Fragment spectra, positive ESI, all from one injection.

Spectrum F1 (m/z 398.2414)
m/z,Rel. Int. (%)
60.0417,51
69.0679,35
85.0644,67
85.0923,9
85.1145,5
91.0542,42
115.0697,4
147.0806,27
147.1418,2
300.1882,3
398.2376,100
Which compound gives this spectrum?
[M+Na]+ of C21H33N3O3; best candidate, uncertain: CC(C)(C)C(=O)Nc1cc(NC(=O)C(C)(C)C)cc(NC(=O)C(C)(C)C)c1. This ion alone may not settle the call. Estimated probability 0.52. Retention time: 2.4 min.
Peak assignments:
  m/z 85.0644 C5H9O+
  m/z 91.0542 C7H7+
  m/z 147.0806 C10H11O+
  m/z 398.2376 C21H33N3NaO3+ precursor

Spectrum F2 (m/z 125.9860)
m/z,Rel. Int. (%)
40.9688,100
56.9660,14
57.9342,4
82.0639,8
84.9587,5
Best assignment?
Reads as inorganic or metal-containing ion. Estimated probability 0.80. Retention time: 2.4 min.

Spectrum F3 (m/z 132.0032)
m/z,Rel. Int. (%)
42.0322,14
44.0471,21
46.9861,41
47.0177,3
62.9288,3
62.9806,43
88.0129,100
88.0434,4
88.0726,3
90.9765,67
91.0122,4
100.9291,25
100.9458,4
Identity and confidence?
Probably not a sample metabolite as such: salt cluster ion, C3H4NO2Na2+. A better scan would help confirm this. Estimated probability 0.95. Retention time: 2.2 min.

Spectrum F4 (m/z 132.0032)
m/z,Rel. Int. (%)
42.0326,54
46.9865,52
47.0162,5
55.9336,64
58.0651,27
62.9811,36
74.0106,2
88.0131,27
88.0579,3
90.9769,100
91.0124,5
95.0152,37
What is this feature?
Reads as inorganic or metal-containing ion. Estimated probability 0.80. Retention time: 2.4 min.

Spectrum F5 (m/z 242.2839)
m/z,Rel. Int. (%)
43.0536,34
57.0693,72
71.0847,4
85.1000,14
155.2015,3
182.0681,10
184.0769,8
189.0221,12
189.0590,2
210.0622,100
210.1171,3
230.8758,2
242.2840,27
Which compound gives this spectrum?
The ion is C16H36N+. Class: Organonitrogen compounds. Estimated probability 1.00. Retention time: 2.2 min.
Peak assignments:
  m/z 43.0536 C3H7+
  m/z 57.0693 C4H9+
  m/z 85.1000 C6H13+
  m/z 242.2840 C16H36N+ precursor

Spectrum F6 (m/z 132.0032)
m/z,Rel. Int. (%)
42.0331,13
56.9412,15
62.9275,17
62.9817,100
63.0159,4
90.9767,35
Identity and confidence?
Reads as inorganic or metal-containing ion. Estimated probability 0.80. Retention time: 2.5 min.

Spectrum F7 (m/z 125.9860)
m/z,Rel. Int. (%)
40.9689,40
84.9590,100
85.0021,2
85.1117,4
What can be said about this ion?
Reads as inorganic or metal-containing ion. Estimated probability 0.80. Retention time: 2.4 min.

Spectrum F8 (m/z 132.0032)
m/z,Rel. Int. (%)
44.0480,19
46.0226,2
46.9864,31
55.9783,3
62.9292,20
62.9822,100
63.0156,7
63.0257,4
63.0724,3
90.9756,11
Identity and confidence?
Reads as inorganic or metal-containing ion. A better scan would help confirm this. Estimated probability 0.78. Retention time: 2.4 min.

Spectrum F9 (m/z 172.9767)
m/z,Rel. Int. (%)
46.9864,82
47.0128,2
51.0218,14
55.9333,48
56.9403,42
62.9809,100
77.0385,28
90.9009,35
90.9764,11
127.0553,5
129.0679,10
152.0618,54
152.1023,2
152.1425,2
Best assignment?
Reads as inorganic or metal-containing ion. Estimated probability 0.80. Retention time: 2.2 min.

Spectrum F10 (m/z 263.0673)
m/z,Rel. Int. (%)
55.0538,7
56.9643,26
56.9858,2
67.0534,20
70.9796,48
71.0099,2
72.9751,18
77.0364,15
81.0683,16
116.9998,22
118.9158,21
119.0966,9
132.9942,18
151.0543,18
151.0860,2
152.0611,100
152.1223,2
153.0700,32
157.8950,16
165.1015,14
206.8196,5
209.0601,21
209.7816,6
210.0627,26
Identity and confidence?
[M+Na]+ of C15H12O3; best candidate, uncertain: Methyl 2-benzoylbenzoate, COC(=O)c1ccccc1C(=O)c1ccccc1. Retention time: 2.2 min.

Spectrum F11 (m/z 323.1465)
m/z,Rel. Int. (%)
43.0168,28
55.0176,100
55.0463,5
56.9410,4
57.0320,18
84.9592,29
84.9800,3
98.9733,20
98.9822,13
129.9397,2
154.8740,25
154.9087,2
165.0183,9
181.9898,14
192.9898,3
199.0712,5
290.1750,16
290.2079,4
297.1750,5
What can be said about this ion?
Best ion formula, uncertain: C15H24NaO6+. A better scan would help confirm this. Retention time: 2.3 min.

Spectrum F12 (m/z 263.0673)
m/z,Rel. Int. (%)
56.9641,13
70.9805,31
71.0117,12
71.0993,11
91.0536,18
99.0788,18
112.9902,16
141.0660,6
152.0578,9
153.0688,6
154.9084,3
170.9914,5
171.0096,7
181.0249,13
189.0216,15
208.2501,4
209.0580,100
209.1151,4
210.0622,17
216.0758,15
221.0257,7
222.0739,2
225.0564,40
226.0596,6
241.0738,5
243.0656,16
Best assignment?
The ion is C15H12NaO3+. A better scan would help confirm this. Retention time: 2.2 min.

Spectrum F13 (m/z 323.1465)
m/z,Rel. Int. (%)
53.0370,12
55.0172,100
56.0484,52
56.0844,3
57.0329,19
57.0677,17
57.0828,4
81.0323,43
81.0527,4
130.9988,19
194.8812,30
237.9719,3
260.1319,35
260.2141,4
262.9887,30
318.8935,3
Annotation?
Best ion formula, uncertain: C15H24NaO6+. A better scan would help confirm this. Retention time: 2.3 min.

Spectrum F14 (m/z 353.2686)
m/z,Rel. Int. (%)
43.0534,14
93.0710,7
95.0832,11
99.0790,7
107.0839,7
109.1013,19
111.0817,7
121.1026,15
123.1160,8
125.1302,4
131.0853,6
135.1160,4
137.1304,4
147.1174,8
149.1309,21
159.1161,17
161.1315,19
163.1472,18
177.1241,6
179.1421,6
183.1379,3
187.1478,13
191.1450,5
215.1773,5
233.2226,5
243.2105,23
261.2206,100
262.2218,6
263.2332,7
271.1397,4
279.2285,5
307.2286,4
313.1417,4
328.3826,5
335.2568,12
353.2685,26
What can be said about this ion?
A weak lead: MG 18:3, C21H36O4, [M+H]+. Estimated probability 0.57. Retention time: 2.4 min.
Peak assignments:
  m/z 43.0534 C3H7+
  m/z 99.0790 C6H11O+
  m/z 109.1013 C8H13+
  m/z 123.1160 C9H15+
  m/z 131.0853 C10H11+
  m/z 135.1160 C10H15+
  m/z 147.1174 C11H15+
  m/z 149.1309 C11H17+
  m/z 159.1161 C12H15+
  m/z 161.1315 C12H17+
  m/z 163.1472 C12H19+
  m/z 179.1421 C12H19O+
  m/z 187.1478 C14H19+
  m/z 243.2105 C18H27+
  m/z 261.2206 C18H29O+ (C3H8O3 lost)
  m/z 335.2568 C21H35O3+ (H2O lost)
  m/z 353.2685 C21H37O4+ precursor

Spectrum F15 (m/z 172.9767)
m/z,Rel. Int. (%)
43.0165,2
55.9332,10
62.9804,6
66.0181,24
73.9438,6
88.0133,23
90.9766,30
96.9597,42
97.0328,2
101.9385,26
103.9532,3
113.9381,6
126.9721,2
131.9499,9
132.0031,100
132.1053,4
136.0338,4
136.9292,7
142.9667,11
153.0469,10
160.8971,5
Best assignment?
Reads as inorganic or metal-containing ion. Estimated probability 0.80. Retention time: 2.2 min.

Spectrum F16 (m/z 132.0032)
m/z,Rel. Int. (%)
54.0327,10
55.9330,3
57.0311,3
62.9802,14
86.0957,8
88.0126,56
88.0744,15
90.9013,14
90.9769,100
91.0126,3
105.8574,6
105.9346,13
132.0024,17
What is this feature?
Probably not a sample metabolite as such: salt cluster ion, C3H4NO2Na2+. A better scan would help confirm this. Estimated probability 0.95. Retention time: 2.2 min.

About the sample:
Sample origin: Thapsia garganica
Preparation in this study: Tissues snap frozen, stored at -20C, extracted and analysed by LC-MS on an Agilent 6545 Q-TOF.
Data set: Thapsia Chemical Defense
